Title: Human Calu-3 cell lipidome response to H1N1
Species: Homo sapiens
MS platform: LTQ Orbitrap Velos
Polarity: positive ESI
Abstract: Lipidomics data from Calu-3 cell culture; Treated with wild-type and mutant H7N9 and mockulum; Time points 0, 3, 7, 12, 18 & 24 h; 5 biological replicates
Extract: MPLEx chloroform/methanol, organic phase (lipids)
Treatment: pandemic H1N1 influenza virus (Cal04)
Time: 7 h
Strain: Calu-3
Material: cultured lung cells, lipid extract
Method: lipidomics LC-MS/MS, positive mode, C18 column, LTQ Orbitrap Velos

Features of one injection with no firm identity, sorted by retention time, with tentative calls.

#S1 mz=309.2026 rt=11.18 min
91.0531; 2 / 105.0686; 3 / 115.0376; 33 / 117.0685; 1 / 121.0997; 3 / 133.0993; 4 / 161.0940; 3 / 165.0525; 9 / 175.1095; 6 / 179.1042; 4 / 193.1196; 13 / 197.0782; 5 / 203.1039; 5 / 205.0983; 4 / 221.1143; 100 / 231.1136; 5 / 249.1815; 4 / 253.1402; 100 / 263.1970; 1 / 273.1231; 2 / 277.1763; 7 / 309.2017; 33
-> Precursor loses C4H8 to 253.1402.

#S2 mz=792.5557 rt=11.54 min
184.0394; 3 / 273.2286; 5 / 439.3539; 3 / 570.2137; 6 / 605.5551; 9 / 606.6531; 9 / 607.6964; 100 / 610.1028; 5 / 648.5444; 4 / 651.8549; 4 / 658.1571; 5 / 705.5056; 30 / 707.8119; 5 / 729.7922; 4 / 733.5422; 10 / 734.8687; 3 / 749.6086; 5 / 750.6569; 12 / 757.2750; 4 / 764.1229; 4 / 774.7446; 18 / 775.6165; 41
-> Tentative composition C45H79NO8P+. This scan alone may not settle the call. Some main peaks are unassigned, so the spectrum may be mixed.

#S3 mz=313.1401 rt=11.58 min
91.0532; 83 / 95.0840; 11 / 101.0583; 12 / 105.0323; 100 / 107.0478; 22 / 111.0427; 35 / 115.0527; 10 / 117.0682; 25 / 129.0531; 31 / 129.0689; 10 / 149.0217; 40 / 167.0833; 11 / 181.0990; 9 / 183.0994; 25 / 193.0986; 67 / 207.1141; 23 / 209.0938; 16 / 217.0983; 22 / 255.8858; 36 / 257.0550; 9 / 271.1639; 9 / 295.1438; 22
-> Precursor loses C6H10O4 to 167.0833.

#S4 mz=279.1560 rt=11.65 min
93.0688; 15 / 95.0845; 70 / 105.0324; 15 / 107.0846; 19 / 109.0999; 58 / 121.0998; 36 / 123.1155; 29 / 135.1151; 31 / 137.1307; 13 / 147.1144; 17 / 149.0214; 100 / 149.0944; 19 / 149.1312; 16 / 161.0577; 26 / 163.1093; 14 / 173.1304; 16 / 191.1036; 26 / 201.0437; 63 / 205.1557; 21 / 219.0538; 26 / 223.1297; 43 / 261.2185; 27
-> Precursor loses C2H2O3 to 205.1557, C5H8O4 to 147.1144.

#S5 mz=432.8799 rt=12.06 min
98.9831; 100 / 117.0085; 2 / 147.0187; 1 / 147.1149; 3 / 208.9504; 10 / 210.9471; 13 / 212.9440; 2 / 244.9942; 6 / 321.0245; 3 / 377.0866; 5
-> Reads as inorganic or metal-containing ion.

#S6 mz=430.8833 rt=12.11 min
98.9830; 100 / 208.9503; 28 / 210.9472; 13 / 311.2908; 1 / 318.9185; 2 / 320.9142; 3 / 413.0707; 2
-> Reads as inorganic or metal-containing ion.

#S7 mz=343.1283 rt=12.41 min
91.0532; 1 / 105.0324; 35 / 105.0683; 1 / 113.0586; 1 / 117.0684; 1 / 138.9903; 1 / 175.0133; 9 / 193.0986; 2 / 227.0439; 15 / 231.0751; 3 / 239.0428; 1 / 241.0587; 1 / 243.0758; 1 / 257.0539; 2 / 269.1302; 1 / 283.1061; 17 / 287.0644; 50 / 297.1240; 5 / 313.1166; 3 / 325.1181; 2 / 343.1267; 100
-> Precursor loses CH2O2 to 297.1240, C4H8 to 287.0644, C2H4O2 to 283.1061.

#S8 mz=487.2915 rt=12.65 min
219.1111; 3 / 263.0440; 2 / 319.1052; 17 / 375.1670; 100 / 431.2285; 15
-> Precursor loses C4H8 to 431.2285. Formula candidates: C26H39N4O5+, score 0.14.

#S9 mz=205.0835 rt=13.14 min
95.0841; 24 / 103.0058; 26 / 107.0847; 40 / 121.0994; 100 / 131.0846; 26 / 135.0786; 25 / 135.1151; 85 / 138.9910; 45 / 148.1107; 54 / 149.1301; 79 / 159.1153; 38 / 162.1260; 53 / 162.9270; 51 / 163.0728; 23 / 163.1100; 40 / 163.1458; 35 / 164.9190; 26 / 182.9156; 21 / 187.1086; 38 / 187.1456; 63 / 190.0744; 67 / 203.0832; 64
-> Precursor loses C2H2O to 163.0728. Low-mass fragments fit 107.0847 C8H11+.

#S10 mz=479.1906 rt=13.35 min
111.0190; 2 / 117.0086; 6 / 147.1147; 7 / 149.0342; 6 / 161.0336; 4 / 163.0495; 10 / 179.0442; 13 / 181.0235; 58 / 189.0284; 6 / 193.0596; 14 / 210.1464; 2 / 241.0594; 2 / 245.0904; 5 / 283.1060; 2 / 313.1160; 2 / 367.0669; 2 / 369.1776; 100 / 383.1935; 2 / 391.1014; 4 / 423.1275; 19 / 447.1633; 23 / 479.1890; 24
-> Precursor loses CH4O to 447.1633, C4H8 to 423.1275.

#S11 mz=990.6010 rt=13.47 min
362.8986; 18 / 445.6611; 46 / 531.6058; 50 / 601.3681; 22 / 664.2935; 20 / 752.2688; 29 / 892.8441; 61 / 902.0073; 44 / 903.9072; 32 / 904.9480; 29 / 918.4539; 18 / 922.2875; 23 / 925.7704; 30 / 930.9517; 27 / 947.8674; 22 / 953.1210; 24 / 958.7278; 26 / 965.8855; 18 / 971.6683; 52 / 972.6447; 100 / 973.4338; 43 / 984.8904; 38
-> Tentative composition C54H85N3NaO12+. Another ion of the same compound would help confirm this. Some main peaks are unassigned, so the spectrum may be mixed.

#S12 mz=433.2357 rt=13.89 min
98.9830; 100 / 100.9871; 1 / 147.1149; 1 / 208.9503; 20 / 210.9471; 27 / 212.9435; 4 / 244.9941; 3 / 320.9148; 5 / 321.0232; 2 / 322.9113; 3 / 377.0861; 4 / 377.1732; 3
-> Formula candidates: C24H34KN4O+, score 0.56. Top candidate: [M+K]+ of C24H34N4O.

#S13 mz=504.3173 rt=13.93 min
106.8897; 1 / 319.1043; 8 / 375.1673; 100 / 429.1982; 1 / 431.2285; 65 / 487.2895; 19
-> Precursor loses NH3 to 487.2895. Formula candidates: C26H50NO4S2+, score 0.21.

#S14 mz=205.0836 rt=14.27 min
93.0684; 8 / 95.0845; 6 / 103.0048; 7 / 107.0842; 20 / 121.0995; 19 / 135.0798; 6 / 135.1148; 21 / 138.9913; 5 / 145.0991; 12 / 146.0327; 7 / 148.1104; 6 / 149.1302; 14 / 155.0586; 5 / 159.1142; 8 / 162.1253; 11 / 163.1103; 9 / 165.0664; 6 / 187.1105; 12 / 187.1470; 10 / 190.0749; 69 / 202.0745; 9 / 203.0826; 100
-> Tentative composition C10H14NaO3+. This spectrum alone may not be enough to confirm it.

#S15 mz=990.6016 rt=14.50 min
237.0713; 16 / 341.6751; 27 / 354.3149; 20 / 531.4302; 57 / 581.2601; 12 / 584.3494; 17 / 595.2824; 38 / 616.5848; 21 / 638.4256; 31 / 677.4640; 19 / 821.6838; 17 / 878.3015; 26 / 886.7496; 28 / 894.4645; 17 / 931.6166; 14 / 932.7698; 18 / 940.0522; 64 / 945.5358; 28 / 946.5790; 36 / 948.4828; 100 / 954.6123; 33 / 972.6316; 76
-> Tentative composition C54H85N3NaO12+. Another ion of the same compound would help confirm this.

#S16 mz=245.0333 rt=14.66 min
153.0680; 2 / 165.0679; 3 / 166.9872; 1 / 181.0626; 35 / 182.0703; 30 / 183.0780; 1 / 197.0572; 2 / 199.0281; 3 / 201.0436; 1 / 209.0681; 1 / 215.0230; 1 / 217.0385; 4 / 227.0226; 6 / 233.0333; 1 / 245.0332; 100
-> Probably not a sample metabolite as such: calcium adduct ion, CaC8H13O6+.

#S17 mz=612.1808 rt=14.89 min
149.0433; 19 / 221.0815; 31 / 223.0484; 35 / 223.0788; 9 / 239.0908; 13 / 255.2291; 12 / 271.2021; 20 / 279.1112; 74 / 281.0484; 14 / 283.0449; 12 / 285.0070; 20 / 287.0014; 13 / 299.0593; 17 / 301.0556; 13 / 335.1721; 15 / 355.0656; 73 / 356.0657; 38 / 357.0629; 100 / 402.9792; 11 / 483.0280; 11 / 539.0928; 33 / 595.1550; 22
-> Precursor loses NH3 to 595.1550. Formula candidates: C29H30N3O12+, score 0.15.

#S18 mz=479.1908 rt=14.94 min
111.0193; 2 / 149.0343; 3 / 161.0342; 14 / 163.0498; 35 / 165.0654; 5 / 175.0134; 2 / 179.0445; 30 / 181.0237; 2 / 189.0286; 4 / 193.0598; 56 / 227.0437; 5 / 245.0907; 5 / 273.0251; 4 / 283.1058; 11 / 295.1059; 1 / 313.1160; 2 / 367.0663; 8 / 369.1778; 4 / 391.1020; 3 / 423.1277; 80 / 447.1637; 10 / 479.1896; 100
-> Precursor loses CH4O to 447.1637, C4H8 to 423.1277.

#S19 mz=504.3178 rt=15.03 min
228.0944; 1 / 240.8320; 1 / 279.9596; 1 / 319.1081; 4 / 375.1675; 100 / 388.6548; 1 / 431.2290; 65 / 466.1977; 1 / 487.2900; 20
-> Precursor loses NH3 to 487.2900. Formula candidates: C26H50NO4S2+, score 0.17.

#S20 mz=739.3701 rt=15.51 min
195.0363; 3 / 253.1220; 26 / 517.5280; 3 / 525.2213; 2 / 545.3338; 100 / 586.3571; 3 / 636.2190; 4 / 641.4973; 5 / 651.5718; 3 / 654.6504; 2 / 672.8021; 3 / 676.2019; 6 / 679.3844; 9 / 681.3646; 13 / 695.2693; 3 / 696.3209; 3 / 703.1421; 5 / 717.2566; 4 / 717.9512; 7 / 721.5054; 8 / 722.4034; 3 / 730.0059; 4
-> Tentative composition C42H51N4O8+.

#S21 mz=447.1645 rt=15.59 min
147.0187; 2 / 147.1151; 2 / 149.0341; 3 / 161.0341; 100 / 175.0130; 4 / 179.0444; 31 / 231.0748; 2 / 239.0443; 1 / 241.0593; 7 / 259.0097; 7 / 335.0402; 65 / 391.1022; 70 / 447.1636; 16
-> Precursor loses C4H8 to 391.1022. Formula candidates: C22H24N4NaO5+, score 0.13.

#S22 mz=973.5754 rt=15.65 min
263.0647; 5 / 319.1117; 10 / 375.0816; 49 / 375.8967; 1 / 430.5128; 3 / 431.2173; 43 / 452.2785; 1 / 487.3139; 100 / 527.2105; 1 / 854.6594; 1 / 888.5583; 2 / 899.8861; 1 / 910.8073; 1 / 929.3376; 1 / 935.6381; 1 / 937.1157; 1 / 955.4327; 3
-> Tentative composition C54H82N2NaO12+.
Peak formulas, by exact mass: 263.0647 = C10H12N2NaO5+
